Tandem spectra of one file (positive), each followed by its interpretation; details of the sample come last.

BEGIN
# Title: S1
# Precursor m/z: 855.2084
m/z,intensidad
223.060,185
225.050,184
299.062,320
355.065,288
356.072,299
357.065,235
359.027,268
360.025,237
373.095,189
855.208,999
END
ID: Not annotated. RT 565 s.

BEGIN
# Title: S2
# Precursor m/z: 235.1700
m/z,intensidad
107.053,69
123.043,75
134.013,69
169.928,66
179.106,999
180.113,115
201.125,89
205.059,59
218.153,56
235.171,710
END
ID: [M+H]+ of C15H22O2; best candidate, uncertain: 3,5-Ditert-butyl-4-hydroxybenzaldehyde, CC(C)(C)c1cc(C=O)cc(C(C)(C)C)c1O. This scan alone may not settle the call. RT 363 s.
Peak assignments: 123.043 C7H7O2+; 179.106 C11H15O2+ (loss of C4H8); 235.171 C15H23O2+ precursor
Structure candidates for C15H22O2 [M+H]+, most likely first: 3,5-Ditert-butyl-4-hydroxybenzaldehyde, CC(C)(C)c1cc(C=O)cc(C(C)(C)C)c1O (68%); 3,5-Di-tert-butylsalicylaldehyde, CC(C)(C)c1cc(C=O)c(O)c(C(C)(C)C)c1 (14%); 3,5-Di-tert-butylbenzoic acid, CC(C)(C)c1cc(C(=O)O)cc(C(C)(C)C)c1 (4%); other (14%)

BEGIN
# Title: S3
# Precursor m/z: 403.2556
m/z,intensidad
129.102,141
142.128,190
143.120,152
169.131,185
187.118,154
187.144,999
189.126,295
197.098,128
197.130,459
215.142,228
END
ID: C18H35N4O6+; most likely C18H34N4O6 as [M+H]+. No structure assigned. This scan alone may not settle the call. RT 163 s.
Peak assignments: 129.102 C6H13N2O+; 143.120 C7H15N2O+; 187.118 C7H15N4O2+; 187.144 C9H19N2O2+; 197.098 C14H13O+; 197.130 C10H17N2O2+

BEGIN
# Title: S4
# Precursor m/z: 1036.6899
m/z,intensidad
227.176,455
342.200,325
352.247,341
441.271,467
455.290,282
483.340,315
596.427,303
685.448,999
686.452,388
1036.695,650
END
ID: C53H94N7O13+; most likely C53H93N7O13 as [M+H]+. No structure assigned. RT 466 s.
Peak assignments: 227.176 C12H23N2O2+; 1036.695 C53H94N7O13+ precursor
Structure candidates for C53H93N7O13 [M+H]+, most likely first: Surfactin C, CC(C)CCCCCCCCCC1CC(O)=NC(CCC(=O)O)C(O)=NC(CC(C)C)C(O)=NC(CC(C)C)C(O)=NC(C(C)C)C(O)=NC(CC(=O)O)C(O)=NC(CC(C)C)C(O)=NC(CC(C)C)C(=O)O1 (11%); CCCCCCCCCCCCC1CC(=O)NC(CCC(=O)O)C(=O)NC(CC(C)C)C(=O)NC(CC(C)C)C(=O)NC(C(C)C)C(=O)NC(CC(=O)O)C(=O)NC(CC(C)C)C(=O)NC(CC(C)C)C(=O)O1 (11%); CCC(C)CCCCCCCCC1CC(O)=NC(CCC(=O)O)C(O)=NC(CC(C)C)C(O)=NC(CC(C)C)C(O)=NC(C(C)C)C(O)=NC(CC(=O)O)C(O)=NC(CC(C)C)C(O)=NC(CC(C)C)C(=O)O1 (6%); CC(C)CCCCCCCCCCC1OC(=O)C(CC(C)C)NC(=O)C(CC(C)C)NC(=O)C(CC(=O)O)NC(=O)C(C(C)C)NC(=O)C(CC(C)C)NC(=O)C(CC(C)C)NC(=O)C(CCC(=O)O)NC1=O (4%); other (68%)

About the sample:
Species: Bacillus subtilis
MS platform: maXis
This injection: genotype: morphotype ML; strain: EA-CB0015
Study: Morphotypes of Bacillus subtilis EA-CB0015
